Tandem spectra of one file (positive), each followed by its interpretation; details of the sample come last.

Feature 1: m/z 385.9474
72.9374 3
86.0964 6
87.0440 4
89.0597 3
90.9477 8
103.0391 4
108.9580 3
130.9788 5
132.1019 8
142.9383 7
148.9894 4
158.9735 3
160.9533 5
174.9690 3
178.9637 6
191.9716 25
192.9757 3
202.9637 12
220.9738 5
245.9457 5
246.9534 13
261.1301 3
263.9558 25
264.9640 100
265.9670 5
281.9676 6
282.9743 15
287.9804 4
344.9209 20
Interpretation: Likely inorganic or metal-containing ion. Elutes at 0.4 min.

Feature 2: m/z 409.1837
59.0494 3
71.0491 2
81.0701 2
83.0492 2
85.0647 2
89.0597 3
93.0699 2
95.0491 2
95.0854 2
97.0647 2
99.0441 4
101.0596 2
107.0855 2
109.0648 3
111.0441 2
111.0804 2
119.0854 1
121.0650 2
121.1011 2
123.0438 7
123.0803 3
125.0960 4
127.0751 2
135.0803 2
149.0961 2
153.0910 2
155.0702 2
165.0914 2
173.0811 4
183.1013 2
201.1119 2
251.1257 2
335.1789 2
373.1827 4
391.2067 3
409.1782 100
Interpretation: By mass alone: 173.0811 C8H13O4+, 165.0914 C10H13O2+, 155.0702 C8H11O3+, 153.0910 C9H13O2+, 149.0961 C10H13O+, 135.0803 C9H11O+, 127.0751 C7H11O2+, 125.0960 C8H13O+, 123.0803 C8H11O+, 123.0438 C7H7O2+, 121.1011 C9H13+, 121.0650 C8H9O+, 119.0854 C9H11+, 111.0804 C7H11O+, 111.0441 C6H7O2+, 109.0648 C7H9O+, 107.0855 C8H11+, 101.0596 C5H9O2+, 99.0441 C5H7O2+, 97.0647 C6H9O+, 95.0854 C7H11+, 95.0491 C6H7O+, 93.0699 C7H9+, 89.0597 C4H9O2+, 85.0647 C5H9O+, 83.0492 C5H7O+, 81.0701 C6H9+, 71.0491 C4H7O+, 59.0494 C3H7O+. Candidate ion formulas, none certain: C19H30NaO8+ (95% of fragment height). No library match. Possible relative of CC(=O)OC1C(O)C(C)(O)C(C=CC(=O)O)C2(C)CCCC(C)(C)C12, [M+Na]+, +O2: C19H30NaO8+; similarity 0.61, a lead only. Elutes at 4.2 min.

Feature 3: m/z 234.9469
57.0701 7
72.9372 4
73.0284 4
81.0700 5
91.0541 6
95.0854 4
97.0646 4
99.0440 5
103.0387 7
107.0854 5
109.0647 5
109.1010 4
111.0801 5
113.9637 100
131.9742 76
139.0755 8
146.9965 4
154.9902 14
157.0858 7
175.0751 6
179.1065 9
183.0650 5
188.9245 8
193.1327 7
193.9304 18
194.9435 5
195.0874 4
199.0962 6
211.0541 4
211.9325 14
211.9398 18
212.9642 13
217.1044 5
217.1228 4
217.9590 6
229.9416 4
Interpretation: Likely iron adduct ion: FeC4H7N2O4S+. Elutes at 1.8 min.

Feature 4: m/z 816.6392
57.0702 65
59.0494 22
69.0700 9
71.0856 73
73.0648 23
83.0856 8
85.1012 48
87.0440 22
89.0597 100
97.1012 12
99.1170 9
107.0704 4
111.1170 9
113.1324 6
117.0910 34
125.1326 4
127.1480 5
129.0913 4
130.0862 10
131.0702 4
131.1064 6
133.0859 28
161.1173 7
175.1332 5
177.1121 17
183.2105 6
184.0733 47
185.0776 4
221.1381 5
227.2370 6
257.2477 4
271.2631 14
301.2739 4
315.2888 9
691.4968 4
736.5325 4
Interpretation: By mass alone: 161.1173 C8H17O3+, 133.0859 C6H13O3+, 131.1064 C7H15O2+, 130.0862 C6H12NO2+, 117.0910 C6H13O2+, 113.1324 C8H17+, 111.1170 C8H15+, 99.1170 C7H15+, 97.1012 C7H13+, 89.0597 C4H9O2+, 87.0440 C4H7O2+, 85.1012 C6H13+, 83.0856 C6H11+, 73.0648 C4H9O+, 71.0856 C5H11+, 69.0700 C5H9+, 59.0494 C3H7O+, 57.0702 C4H9+. No confident formula. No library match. Elutes at 8.8 min.

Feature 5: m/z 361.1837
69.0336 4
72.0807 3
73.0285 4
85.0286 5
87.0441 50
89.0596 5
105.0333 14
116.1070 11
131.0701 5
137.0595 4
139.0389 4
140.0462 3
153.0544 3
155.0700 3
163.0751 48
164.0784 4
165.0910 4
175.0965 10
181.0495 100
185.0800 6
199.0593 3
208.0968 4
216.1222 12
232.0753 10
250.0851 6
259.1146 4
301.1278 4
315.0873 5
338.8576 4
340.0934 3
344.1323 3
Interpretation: By mass alone: 131.0701 C6H11O3+, 116.1070 C6H14NO+, 89.0596 C4H9O2+, 87.0441 C4H7O2+, 85.0286 C4H5O2+. No confident formula. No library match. Elutes at 1.3 min.

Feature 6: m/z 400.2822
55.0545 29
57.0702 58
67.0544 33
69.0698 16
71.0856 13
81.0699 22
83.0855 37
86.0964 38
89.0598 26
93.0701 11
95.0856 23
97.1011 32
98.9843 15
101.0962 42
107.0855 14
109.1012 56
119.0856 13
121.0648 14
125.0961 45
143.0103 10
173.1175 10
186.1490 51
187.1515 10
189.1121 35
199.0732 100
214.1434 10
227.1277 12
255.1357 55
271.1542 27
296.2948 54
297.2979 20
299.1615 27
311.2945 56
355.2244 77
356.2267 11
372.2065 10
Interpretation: Mass differences fit C2H7N to 355.2244. By mass alone: 173.1175 C9H17O3+, 125.0961 C8H13O+, 121.0648 C8H9O+, 119.0856 C9H11+, 109.1012 C8H13+, 107.0855 C8H11+, 101.0962 C6H13O+, 97.1011 C7H13+, 95.0856 C7H11+, 93.0701 C7H9+, 89.0598 C4H9O2+, 86.0964 C5H12N+, 83.0855 C6H11+, 81.0699 C6H9+, 71.0856 C5H11+, 69.0698 C5H9+, 67.0544 C5H7+, 57.0702 C4H9+, 55.0545 C4H7+. No confident formula. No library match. Elutes at 6.6 min.

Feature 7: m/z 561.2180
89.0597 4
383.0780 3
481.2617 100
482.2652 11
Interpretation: [M+Na]+ of C20H42O14S; best candidate, uncertain: O=S(=O)(O)OCCOCCOCCOCCOCCOCCOCCOCCOCCOCCO. This ion alone may not settle the call. Elutes at 2.8 min.
Peak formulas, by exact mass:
- 481.2617: C20H42NaO11+ (SO3 lost)

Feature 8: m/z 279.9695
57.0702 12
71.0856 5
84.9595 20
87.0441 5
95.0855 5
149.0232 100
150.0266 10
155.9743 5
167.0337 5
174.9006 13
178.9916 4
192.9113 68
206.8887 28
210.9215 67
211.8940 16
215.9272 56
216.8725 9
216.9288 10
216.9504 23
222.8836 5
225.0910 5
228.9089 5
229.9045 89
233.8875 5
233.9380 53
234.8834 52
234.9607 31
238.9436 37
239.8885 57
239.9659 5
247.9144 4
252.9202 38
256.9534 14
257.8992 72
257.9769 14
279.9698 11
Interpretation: Likely inorganic or metal-containing ion. Elutes at 12.2 min.

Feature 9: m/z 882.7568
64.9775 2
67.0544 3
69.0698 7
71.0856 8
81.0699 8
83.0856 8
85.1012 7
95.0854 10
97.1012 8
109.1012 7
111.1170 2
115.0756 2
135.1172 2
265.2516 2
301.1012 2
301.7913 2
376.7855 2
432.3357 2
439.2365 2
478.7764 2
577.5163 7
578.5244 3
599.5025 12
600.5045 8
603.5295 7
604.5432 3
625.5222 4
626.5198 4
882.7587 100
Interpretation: Ion formula probably C55H102NaO6+. Elutes at 10.9 min.

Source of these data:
Source given for the study: built environment
Mass spectrometer: Q Exactive
Preparation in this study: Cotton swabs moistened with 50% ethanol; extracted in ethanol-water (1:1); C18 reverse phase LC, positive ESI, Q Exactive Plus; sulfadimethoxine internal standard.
This injection: material: linoleum surface swab; surface location: floor_Lab; setting: research building; extract: 50% ethanol; method: C18 positive ESI Q Exactive Plus
Dataset: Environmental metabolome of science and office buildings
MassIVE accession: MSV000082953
